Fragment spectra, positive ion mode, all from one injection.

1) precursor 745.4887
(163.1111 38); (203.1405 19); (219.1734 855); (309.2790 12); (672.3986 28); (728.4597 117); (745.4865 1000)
Tentatively CC(C)(C)c1cc(Cn2c(=O)n(Cc3cc(C(C)(C)C)c(O)c(C(C)(C)C)c3)c(=O)n(Cc3cc(C(C)(C)C)c(O)c(C(C)(C)C)c3)c2=O)ccc1O (C44H61N3O6, [M+NH4]+). Likely class: Benzene and substituted derivatives. Retention time: 4.1 min.
Chance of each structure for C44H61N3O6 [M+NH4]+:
  CC(C)(C)c1cc(Cn2c(=O)n(Cc3cc(C(C)(C)C)c(O)c(C(C)(C)C)c3)c(=O)n(Cc3cc(C(C)(C)C)c(O)c(C(C)(C)C)c3)c2=O)ccc1O 67%
  something else 33%

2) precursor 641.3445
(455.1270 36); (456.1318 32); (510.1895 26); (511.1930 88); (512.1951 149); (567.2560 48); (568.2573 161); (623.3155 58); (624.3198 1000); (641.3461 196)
Precursor loses NH3 to 624.3198. Ranked ion formulas (unconfirmed): C26H54N2NaO14+ 0.10. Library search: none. Retention time: 4.7 min.

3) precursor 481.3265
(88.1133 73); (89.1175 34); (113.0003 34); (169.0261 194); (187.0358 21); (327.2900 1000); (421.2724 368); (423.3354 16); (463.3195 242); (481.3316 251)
Ranked ion formulas (unconfirmed): C24H50O7P+ 0.48. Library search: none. Retention time: 3.7 min.

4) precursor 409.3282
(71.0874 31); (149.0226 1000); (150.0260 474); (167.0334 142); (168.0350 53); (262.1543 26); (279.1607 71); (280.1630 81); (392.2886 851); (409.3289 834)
The ion is C23H46NaO4+. Another ion of the same compound would help confirm this. Retention time: 4.0 min.

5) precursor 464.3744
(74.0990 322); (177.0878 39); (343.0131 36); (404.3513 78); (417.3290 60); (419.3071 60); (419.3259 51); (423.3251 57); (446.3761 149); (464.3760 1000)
Ion formula probably C28H50NO4+. A better scan would help confirm this. Retention time: 4.9 min.

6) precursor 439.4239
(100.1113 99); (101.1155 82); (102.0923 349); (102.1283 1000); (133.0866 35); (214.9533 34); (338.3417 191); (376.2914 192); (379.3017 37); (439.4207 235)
By mass alone: 102.1283 C6H16N+, 102.0923 C5H12NO+, 100.1113 C6H14N+. Ranked ion formulas (unconfirmed): C27H55N2O2+ 0.38. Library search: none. Retention time: 4.5 min.

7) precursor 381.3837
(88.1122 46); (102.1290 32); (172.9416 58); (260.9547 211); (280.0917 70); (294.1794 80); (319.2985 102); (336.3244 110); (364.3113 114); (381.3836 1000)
By mass alone: 88.1122 C5H14N+. Formula: undetermined. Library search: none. Retention time: 3.8 min.

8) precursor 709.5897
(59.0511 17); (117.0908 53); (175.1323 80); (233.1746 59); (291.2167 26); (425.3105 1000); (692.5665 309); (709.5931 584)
Precursor loses NH3 to 692.5665. Ranked ion formulas (unconfirmed): C38H81N2O9+ 0.38. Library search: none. Retention time: 3.8 min.

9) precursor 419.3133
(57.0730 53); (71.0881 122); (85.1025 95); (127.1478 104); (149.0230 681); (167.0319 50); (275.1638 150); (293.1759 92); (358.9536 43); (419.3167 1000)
Ion formula probably C26H43O4+. A better scan would help confirm this. Retention time: 4.3 min.
Peak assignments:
  419.3167 C26H43O4+ (precursor)
  293.1759 C17H25O4+
  275.1638 C17H23O3+
  149.0230 C8H5O3+
  127.1478 C9H19+
Chance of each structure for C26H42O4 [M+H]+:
  Diisononyl phthalate, CC(C)CCCCCCOC(=O)c1ccccc1C(=O)OCCCCCCC(C)C 9%
  2-(15-methylheptadecoxycarbonyl)benzoic acid, CCC(C)CCCCCCCCCCCCCCOC(=O)c1ccccc1C(=O)O 7%
  bis(4,6-dimethylheptyl) benzene-1,2-dicarboxylate, CC(C)CC(C)CCCOC(=O)c1ccccc1C(=O)OCCCC(C)CC(C)C 6%
  2-(16-methylheptadecoxycarbonyl)benzoic acid, CC(C)CCCCCCCCCCCCCCCOC(=O)c1ccccc1C(=O)O 5%
  something else 73%

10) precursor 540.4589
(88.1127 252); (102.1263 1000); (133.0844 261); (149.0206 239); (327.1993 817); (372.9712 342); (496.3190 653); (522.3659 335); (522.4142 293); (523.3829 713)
By mass alone: 88.1127 C5H14N+. Formula: undetermined. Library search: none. Retention time: 4.0 min.

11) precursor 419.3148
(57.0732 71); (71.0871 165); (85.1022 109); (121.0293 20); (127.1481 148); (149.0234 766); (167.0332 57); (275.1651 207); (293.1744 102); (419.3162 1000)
[M+H]+ of C26H42O4; probably Diisononyl phthalate, CC(C)CCCCCCOC(=O)c1ccccc1C(=O)OCCCCCCC(C)C or a near isomer. Likely class: Benzene and substituted derivatives. Retention time: 4.8 min.
Peak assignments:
  419.3162 C26H43O4+ (precursor)
  293.1744 C17H25O4+
  275.1651 C17H23O3+
  167.0332 C8H7O4+
  149.0234 C8H5O3+
  127.1481 C9H19+
  85.1022 C6H13+
Chance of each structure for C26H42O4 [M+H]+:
  Diisononyl phthalate, CC(C)CCCCCCOC(=O)c1ccccc1C(=O)OCCCCCCC(C)C 76%
  Bis(3,5,5-trimethylhexyl) phthalate, CC(CCOC(=O)c1ccccc1C(=O)OCCC(C)CC(C)(C)C)CC(C)(C)C 8%
  something else 16%

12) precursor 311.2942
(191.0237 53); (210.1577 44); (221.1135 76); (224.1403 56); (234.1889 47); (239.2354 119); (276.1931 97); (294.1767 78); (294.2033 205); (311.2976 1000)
Formula: undetermined. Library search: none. Retention time: 3.9 min.

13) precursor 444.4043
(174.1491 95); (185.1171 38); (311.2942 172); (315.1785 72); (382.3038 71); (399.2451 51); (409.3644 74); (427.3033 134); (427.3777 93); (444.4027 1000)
Ion formula probably C26H54NO4+. Retention time: 4.4 min.

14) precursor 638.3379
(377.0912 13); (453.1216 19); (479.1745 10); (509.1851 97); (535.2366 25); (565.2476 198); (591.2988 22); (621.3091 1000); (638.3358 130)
Ion formula probably C33H54NO7P2+. Retention time: 4.9 min.
Peak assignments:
  638.3358 C33H54NO7P2+ (precursor)
  621.3091 C33H51O7P2+ (loss of NH3)
  565.2476 C29H43O7P2+ (loss of C4H11N)
  509.1851 C25H35O7P2+
Chance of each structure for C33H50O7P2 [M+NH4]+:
  CC(C)(C)c1ccc(OP2OCC3(CO2)COP(=O)(Oc2ccc(C(C)(C)C)cc2C(C)(C)C)OC3)c(C(C)(C)C)c1 39%
  something else 61%

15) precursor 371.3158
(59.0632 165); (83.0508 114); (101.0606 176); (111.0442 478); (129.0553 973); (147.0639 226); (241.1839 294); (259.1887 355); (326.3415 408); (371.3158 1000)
The ion is C22H43O4+. A better scan would help confirm this. Retention time: 4.1 min.
Peak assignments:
  371.3158 C22H43O4+ (precursor)
  129.0553 C6H9O3+
  111.0442 C6H7O2+
  101.0606 C5H9O2+

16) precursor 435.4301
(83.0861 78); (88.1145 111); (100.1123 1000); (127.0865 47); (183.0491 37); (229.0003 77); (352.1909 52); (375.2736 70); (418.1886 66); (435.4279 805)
By mass alone: 100.1123 C6H14N+, 83.0861 C6H11+. Ranked ion formulas (unconfirmed): C28H55N2O+ 0.28. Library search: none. Retention time: 3.8 min.

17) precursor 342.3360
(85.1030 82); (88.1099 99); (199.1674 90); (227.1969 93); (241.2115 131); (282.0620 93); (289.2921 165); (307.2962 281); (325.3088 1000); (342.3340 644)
Precursor loses NH3 to 325.3088. Ranked ion formulas (unconfirmed): C21H44NO2+ 0.69. If right, neutral C21H43NO2, [M+H]+. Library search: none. Retention time: 4.0 min.

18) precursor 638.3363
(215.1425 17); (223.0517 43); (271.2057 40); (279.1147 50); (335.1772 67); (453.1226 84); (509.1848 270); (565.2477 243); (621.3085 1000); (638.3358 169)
Ion formula probably C33H54NO7P2+. Retention time: 4.6 min.
Peak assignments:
  638.3358 C33H54NO7P2+ (precursor)
  621.3085 C33H51O7P2+ (loss of NH3)
  565.2477 C29H43O7P2+ (loss of C4H11N)
  509.1848 C25H35O7P2+
  453.1226 C21H27O7P2+
  279.1147 C15H20O3P+
  223.0517 C11H12O3P+
Chance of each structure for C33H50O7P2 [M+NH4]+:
  CC(C)(C)c1ccc(OP2OCC3(CO2)COP(=O)(Oc2ccc(C(C)(C)C)cc2C(C)(C)C)OC3)c(C(C)(C)C)c1 39%
  something else 61%

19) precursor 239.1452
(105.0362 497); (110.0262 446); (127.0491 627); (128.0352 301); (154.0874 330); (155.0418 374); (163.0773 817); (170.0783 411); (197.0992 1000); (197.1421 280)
Precursor loses C3H6 to 197.0992. Formula: undetermined. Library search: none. Retention time: 4.9 min.

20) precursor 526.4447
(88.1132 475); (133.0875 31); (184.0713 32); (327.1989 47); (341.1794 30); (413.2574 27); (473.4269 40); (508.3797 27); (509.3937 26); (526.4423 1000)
By mass alone: 88.1132 C5H14N+. Ranked ion formulas (unconfirmed): C31H60NO5+ 0.10. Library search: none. Retention time: 4.0 min.

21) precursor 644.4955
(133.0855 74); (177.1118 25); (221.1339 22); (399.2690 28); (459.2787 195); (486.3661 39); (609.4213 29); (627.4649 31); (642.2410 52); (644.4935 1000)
Ion formula probably C32H70NO11+. The call may need more than this one scan. Retention time: 5.0 min.
Peak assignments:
  644.4935 C32H70NO11+ (precursor)
  627.4649 C32H67O11+ (loss of NH3)
  459.2787 C20H43O11+
  221.1339 C17H17+
  177.1118 C8H17O4+
  133.0855 C6H13O3+
Chance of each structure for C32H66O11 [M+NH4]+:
  CCCCCCCCCCCCOCCOCCOCCOCCOCCOCCOCCOCCOCCOCCO 22%
  something else 78%

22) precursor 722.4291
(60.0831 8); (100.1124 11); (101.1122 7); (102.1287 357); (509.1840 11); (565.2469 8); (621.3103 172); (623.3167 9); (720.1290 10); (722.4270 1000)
By mass alone: 102.1287 C6H16N+. Ranked ion formulas (unconfirmed): C42H60NO9+ 0.08. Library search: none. Retention time: 4.6 min.

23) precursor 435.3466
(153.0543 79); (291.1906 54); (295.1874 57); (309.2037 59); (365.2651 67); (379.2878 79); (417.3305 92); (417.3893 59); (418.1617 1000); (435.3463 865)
Ion formula probably C27H47O4+. A better scan would help confirm this. Retention time: 4.5 min.

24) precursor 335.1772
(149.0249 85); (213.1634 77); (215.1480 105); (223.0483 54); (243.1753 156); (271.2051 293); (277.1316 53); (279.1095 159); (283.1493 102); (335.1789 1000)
Ion formula probably C19H28O3P+. May be an in-source fragment. Retention time: 4.6 min.

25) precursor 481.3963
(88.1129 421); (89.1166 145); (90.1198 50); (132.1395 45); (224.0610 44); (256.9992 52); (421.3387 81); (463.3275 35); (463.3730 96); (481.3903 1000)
By mass alone: 132.1395 C7H18NO+, 88.1129 C5H14N+. Formula: undetermined. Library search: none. Retention time: 4.0 min.

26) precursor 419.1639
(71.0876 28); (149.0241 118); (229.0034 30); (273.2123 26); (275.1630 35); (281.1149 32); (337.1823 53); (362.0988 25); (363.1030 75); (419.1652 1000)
Precursor loses C4H8 to 363.1030. Formula: undetermined. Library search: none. Retention time: 4.6 min.

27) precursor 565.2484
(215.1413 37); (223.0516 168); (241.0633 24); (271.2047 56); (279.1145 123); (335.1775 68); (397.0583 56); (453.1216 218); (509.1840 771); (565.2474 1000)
Ion formula probably C29H43O7P2+. Retention time: 4.7 min.
Peak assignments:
  565.2474 C29H43O7P2+ (precursor)
  509.1840 C25H35O7P2+ (loss of C4H8)
  453.1216 C21H27O7P2+
  397.0583 C17H19O7P2+
  335.1775 C19H28O3P+
  279.1145 C15H20O3P+
  271.2047 C19H27O+
  223.0516 C11H12O3P+

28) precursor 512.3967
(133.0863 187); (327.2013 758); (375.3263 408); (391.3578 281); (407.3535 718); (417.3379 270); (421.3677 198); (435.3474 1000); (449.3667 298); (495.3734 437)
Ion formula probably C29H54NO6+. Retention time: 4.8 min.
Peak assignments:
  435.3474 C27H47O4+ (loss of C2H7NO2)
  421.3677 C27H49O3+ (loss of C2H5NO3)
  417.3379 C27H45O3+ (loss of C2H9NO3)
  407.3535 C26H47O3+
  391.3578 C26H47O2+
  375.3263 C25H43O2+

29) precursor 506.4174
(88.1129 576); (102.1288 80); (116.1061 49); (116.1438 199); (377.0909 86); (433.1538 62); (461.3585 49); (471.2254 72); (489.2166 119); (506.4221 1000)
By mass alone: 116.1438 C7H18N+, 102.1288 C6H16N+, 88.1129 C5H14N+. Formula: undetermined. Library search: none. Retention time: 4.4 min.

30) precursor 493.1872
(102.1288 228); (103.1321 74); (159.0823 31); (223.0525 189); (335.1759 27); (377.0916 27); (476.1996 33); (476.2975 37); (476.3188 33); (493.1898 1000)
By mass alone: 102.1288 C6H16N+. Formula: undetermined. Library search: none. Retention time: 4.6 min.

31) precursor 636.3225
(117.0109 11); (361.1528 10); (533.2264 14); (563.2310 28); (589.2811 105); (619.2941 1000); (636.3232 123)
Precursor loses NH3 to 619.2941. Formula: undetermined. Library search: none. Retention time: 4.2 min.

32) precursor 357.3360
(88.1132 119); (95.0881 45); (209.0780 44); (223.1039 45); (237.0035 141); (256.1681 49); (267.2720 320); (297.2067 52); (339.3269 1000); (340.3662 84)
Ion formula probably C22H45O3+. Another ion of the same compound would help confirm this. Retention time: 4.8 min.
Peak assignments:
  339.3269 C22H43O2+ (loss of H2O)

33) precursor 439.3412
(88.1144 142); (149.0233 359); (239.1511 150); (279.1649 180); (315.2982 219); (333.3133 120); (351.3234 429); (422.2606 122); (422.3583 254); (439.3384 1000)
Formula: undetermined. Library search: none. Retention time: 4.0 min.

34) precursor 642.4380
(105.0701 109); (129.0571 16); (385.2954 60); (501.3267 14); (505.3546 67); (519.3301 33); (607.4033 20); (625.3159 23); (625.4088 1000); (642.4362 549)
Ion formula probably C38H60NO7+. Retention time: 4.9 min.
Peak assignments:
  642.4362 C38H60NO7+ (precursor)
  625.4088 C38H57O7+ (loss of NH3)
  505.3546 C30H49O6+
  385.2954 C22H41O5+
  105.0701 C8H9+
Chance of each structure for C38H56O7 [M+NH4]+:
  CCCCCCCCCCCCCCCC(=O)OCC(O)C1OC(c2ccc(C)cc2)OC2COC(c3ccc(C)cc3)OC21 (in silico) 10%
  something else 90%

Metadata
Species: Rattus norvegicus
This injection: sex: Male; time: 126 week of age; treatment: untrained control; strain: high capacity runner (HCR); method: RP LC-QTOF; material: plasma
Project: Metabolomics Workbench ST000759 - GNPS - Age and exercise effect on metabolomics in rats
